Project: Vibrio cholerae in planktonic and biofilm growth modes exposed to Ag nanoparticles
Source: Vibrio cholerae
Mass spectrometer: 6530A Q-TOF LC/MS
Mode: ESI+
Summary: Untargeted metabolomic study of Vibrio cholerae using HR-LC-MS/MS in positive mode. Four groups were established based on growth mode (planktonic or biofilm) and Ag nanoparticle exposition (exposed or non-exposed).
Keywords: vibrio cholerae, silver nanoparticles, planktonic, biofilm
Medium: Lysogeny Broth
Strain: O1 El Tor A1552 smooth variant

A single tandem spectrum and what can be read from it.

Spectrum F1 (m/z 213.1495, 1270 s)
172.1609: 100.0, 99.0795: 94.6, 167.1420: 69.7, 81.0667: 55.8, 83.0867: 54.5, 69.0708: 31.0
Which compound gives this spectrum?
Tentative composition C12H21O3+.
